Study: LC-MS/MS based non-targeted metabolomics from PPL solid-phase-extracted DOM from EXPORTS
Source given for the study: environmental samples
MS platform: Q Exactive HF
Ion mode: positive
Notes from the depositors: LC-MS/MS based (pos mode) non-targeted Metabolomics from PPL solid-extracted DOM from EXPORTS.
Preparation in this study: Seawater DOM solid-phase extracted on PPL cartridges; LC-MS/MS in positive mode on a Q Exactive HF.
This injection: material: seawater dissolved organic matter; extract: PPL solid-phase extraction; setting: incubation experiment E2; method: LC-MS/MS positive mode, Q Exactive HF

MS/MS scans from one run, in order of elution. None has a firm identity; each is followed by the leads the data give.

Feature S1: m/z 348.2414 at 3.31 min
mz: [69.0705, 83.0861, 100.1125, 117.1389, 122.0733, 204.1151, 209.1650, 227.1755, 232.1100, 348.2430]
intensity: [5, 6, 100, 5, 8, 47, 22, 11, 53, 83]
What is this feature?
Best ion formula, uncertain: C17H35ClN3O2+.
Peak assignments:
  m/z 69.0705 C5H9+
  m/z 83.0861 C6H11+
  m/z 100.1125 C6H14N+
  m/z 117.1389 C6H17N2+
  m/z 122.0733 C5H13ClN+
  m/z 204.1151 C10H19ClNO+ (loss of C7H16N2O)
  m/z 227.1755 C12H23N2O2+ (loss of C5H12ClN)
  m/z 232.1100 C11H19ClNO2+ (loss of C6H16N2)
  m/z 348.2430 C17H35ClN3O2+ precursor
Candidates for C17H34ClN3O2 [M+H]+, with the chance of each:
  0.17 NCCCCCCNC(=O)CCCCC(=O)NCCCCCCl (in silico)
  0.83 something else

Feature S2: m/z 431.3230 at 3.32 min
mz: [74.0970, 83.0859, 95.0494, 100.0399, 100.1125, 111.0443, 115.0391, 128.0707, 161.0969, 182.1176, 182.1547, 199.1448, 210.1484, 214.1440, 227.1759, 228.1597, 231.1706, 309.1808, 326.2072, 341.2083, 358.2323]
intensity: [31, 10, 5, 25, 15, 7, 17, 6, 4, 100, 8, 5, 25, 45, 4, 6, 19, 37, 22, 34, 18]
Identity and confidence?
Small ions: 128.0707 C6H10NO2+, 115.0391 C5H7O3+, 111.0443 C6H7O2+, 100.1125 C6H14N+, 100.0399 C4H6NO2+, 83.0859 C6H11+, 74.0970 C4H12N+.

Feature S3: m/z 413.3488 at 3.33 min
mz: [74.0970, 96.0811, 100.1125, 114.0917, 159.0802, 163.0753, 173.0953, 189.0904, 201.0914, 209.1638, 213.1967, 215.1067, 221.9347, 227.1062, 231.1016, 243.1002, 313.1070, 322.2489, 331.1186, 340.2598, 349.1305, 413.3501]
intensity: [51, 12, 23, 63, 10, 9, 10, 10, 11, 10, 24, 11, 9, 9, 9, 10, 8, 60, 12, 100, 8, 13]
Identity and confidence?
Likely formula C22H44N4O3 ([M+H]+, ion C22H45N4O3+). This scan alone may not settle the call.
Peak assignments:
  m/z 74.0970 C4H12N+
  m/z 96.0811 C6H10N+
  m/z 100.1125 C6H14N+
  m/z 114.0917 C6H12NO+
  m/z 159.0802 C11H11O+
  m/z 163.0753 C10H11O2+
  m/z 173.0953 C10H11N3+•
  m/z 201.0914 C13H13O2+
  m/z 213.1967 C12H25N2O+
  m/z 215.1067 C14H15O2+ (loss of C8H30N4O)
  m/z 340.2598 C18H34N3O3+ (loss of C4H11N)
  m/z 413.3501 C22H45N4O3+ precursor

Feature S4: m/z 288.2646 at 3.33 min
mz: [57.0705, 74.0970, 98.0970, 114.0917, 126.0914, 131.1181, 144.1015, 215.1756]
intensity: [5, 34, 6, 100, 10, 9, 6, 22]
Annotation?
Tentative formulas, best first: C15H34N3O2+, score 0.78. Top candidate: [M+H]+ of C15H33N3O2. Assuming C15H34N3O2+: fragments: 215.1756 C11H23N2O2+, 144.1015 C7H14NO2+, 131.1181 C6H15N2O+, 126.0914 C7H12NO+, 114.0917 C6H12NO+, 98.0970 C6H12N+, 74.0970 C4H12N+, 57.0705 C4H9+.

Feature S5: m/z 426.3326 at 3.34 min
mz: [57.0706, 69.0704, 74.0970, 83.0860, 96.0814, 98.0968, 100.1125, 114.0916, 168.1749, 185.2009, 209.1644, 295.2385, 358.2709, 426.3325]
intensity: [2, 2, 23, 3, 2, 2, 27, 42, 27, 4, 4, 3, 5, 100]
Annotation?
Tentative formulas, best first: C23H44N3O4+, score 0.60. Top candidate: [M+H]+ of C23H43N3O4. Assuming C23H44N3O4+: main product ions: 358.2709 C18H36N3O4+, 295.2385 C17H31N2O2+, 185.2009 C11H25N2+, 168.1749 C11H22N+, 114.0916 C6H12NO+, 100.1125 C6H14N+, 98.0968 C6H12N+, 96.0814 C6H10N+, 83.0860 C6H11+, 74.0970 C4H12N+, 69.0704 C5H9+, 57.0706 C4H9+. Losses from the precursor: C5H8 to 358.2709.

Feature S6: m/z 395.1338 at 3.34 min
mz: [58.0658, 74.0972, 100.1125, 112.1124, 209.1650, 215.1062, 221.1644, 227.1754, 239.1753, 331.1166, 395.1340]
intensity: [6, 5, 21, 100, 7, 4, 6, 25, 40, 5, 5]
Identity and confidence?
Composition C19H23O9+; not identified further. This scan alone may not settle the call. Much of the strong signal is not assigned to this ion.

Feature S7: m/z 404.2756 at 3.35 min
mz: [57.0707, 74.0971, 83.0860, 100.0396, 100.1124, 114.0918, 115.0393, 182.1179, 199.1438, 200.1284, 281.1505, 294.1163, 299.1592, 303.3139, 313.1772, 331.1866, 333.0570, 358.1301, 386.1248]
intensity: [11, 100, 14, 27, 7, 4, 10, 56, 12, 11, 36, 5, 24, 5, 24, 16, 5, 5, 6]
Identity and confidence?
Tentative formulas, best first: C19H38N3O6+, score 0.23. Small ions: 115.0393 C5H7O3+, 100.1124 C6H14N+, 100.0396 C4H6NO2+, 83.0860 C6H11+, 74.0971 C4H12N+.

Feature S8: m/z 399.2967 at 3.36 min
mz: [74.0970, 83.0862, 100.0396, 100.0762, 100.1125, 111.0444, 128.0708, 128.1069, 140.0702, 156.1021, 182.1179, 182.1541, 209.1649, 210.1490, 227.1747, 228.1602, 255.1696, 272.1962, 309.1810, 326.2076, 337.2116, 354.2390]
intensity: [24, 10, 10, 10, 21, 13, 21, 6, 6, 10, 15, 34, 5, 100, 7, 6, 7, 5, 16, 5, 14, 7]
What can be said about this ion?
Likely formula C20H38N4O4 ([M+H]+, ion C20H39N4O4+).
Peak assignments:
  m/z 74.0970 C4H12N+
  m/z 83.0862 C6H11+
  m/z 100.0396 C4H6NO2+
  m/z 100.0762 C5H10NO+
  m/z 100.1125 C6H14N+
  m/z 111.0444 C6H7O2+
  m/z 128.0708 C6H10NO2+
  m/z 128.1069 C7H14NO+
  m/z 140.0702 C7H10NO2+
  m/z 156.1021 C8H14NO2+
  m/z 182.1179 C10H16NO2+
  m/z 182.1541 C11H20NO+
  m/z 209.1649 C12H21N2O+ (loss of C8H18N2O3)
  m/z 210.1490 C12H20NO2+ (loss of C8H19N3O2)
  m/z 228.1602 C12H22NO3+ (loss of C8H17N3O)
  m/z 326.2076 C16H28N3O4+ (loss of C4H11N)
  m/z 354.2390 C18H32N3O4+ (loss of C2H7N)
